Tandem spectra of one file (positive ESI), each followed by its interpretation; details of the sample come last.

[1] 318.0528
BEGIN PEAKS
95.025 ... 18 [C4H3N2O+]
98.985 ... 16
112.050 ... 79 [C4H6N3O+]
113.053 ... 10
118.065 ... 10 [C8H8N+]
119.036 ... 11 [C7H5NO+•]
135.118 ... 10
136.062 ... 100
137.063 ... 13
172.057 ... 9
176.993 ... 51 [C2H6N2NaO4S+]
177.999 ... 12
186.078 ... 14 [C11H10N2O+•]
312.050 ... 10
END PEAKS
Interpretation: Tentatively Acetyl-sulfamethoxazole, CC(=O)Nc1ccc(S(=O)(=O)Nc2cc(C)on2)cc1 (C12H13N3O4S, [M+Na]+). (p = 0.56). It comes off at 1.6 min.
Structure candidates for C12H13N3O4S [M+Na]+, most likely first: Acetyl-sulfamethoxazole, CC(=O)Nc1ccc(S(=O)(=O)Nc2cc(C)on2)cc1 0.56 | something else 0.44

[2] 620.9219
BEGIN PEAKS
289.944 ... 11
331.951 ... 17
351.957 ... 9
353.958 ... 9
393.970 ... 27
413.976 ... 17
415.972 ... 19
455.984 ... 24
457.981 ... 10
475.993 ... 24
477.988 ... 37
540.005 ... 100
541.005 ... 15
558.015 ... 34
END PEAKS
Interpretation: Reads as inorganic or metal-containing ion. (p = 0.80). It comes off at 0.2 min.

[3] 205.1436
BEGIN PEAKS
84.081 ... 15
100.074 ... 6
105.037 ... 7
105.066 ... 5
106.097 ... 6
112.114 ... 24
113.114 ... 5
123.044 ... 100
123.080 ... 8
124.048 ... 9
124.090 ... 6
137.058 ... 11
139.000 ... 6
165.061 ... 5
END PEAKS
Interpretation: Fragments with one fitting formula: 84.081 C5H10N+. Formula: undetermined. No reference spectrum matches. It comes off at 1.8 min.

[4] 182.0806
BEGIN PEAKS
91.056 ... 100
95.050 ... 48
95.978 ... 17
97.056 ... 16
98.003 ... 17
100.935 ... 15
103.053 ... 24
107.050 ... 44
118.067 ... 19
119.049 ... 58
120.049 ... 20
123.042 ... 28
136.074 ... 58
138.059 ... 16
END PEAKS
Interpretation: Composition C9H12NO3+; not identified further. This scan alone may not settle the call. Some main peaks are unassigned, so the spectrum may be mixed. It comes off at 0.8 min.

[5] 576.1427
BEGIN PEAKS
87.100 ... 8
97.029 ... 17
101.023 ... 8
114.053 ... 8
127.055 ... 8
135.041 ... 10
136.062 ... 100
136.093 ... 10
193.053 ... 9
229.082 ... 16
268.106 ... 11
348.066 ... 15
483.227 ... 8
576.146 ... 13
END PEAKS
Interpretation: Fragments with one fitting formula: 127.055 C10H7+, 101.023 C4H5O3+, 97.029 C5H5O2+. Formula: undetermined. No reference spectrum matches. It comes off at 1.9 min.

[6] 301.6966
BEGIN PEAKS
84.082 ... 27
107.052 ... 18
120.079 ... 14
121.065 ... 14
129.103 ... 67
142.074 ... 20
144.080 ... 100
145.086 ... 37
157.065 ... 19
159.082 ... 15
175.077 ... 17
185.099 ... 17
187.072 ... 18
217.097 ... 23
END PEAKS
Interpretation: Fragments with one fitting formula: 84.082 C5H10N+. Commonly read as 84.082 (lysine or pipecolate immonium), though other structures fit. Formula: undetermined. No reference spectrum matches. It comes off at 3.9 min.

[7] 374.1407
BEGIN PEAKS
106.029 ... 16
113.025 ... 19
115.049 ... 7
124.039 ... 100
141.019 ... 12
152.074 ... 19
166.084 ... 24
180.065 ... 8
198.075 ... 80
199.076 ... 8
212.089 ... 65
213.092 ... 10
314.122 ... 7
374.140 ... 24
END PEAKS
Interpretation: Mass differences fit C6H10O5 to 212.089. Fragments with one fitting formula: 141.019 C6H5O4+, 115.049 C4H7N2O2+. Formula: undetermined. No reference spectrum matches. It comes off at 2.0 min.

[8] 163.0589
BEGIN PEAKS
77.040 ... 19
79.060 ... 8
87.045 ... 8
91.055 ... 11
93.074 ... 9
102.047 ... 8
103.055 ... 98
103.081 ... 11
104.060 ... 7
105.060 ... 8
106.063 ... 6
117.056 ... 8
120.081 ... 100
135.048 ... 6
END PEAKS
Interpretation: Fragments with one fitting formula: 103.055 C8H7+, 91.055 C7H7+, 87.045 C4H7O2+. Formula: undetermined. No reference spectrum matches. It comes off at 1.3 min.

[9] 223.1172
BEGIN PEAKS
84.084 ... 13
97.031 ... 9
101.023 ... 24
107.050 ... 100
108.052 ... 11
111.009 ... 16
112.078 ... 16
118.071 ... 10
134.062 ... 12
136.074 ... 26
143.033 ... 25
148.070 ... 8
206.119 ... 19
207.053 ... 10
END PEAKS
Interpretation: Fragments with one fitting formula: 107.050 C7H7O+. Formula: undetermined. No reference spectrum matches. It comes off at 1.3 min.

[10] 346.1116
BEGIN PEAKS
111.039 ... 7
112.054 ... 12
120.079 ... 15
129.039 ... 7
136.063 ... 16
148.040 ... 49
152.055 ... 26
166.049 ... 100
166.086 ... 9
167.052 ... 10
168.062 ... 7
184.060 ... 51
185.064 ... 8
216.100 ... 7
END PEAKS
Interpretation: Mass differences fit C6H10O5 to 184.060, C6H12O6 to 166.049. Formula: undetermined. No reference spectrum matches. It comes off at 1.4 min.

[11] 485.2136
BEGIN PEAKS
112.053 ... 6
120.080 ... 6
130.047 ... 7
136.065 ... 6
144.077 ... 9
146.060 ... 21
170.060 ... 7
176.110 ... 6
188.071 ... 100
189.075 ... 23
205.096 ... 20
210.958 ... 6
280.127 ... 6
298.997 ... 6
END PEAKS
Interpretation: Formula: undetermined. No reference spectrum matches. It comes off at 2.9 min.

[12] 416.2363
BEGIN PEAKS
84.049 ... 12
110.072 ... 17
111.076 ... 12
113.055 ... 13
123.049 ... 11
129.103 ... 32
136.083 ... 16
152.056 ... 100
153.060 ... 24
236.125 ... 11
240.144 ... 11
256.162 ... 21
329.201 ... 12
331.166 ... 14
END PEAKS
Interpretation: Formula: undetermined. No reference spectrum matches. It comes off at 2.0 min.

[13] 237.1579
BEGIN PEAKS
84.084 ... 6
103.052 ... 6
107.050 ... 100 [C7H7O+]
108.049 ... 7
108.064 ... 7
121.067 ... 8
136.075 ... 11 [C8H10NO+]
139.096 ... 6
149.061 ... 8 [C9H9O2+]
151.040 ... 31
192.160 ... 7
211.990 ... 7
220.133 ... 25 [C13H18NO2+]
222.109 ... 7
END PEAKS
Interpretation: Best ion formula, uncertain: C13H21N2O2+. This spectrum alone may not be enough to confirm it. (p = 0.82). It comes off at 2.2 min.
Structure candidates for C13H20N2O2 [M+H]+, most likely first: N-(4-aminobutyl)-3-(4-hydroxyphenyl)propanimidic acid, NCCCCNC(=O)CCc1ccc(O)cc1 0.52 | something else 0.48

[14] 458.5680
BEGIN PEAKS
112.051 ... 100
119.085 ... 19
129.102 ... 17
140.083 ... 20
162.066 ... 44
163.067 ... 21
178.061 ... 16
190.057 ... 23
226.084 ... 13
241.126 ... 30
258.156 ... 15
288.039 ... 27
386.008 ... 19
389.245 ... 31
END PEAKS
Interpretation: Fragments with one fitting formula: 119.085 C9H11+. Formula: undetermined. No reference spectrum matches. It comes off at 1.9 min.

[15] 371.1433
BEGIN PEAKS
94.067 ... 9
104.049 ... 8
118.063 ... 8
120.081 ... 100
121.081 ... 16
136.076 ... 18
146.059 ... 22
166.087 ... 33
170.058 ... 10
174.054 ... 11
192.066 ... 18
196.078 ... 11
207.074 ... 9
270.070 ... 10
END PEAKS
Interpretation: Fragments with one fitting formula: 104.049 C7H6N+. Formula: undetermined. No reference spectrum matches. It comes off at 1.3 min.

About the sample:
Organism: Solanum tuberosum
MS platform: maXis Impact
Study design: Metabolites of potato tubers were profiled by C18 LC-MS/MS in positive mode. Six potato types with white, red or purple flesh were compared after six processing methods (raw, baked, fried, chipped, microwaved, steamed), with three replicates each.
Sample: treatment: Microwaved; flesh color: Red; method: C18 reversed-phase, positive polarity, maXis Impact; strain: All Red; material: potato tuber
Dataset: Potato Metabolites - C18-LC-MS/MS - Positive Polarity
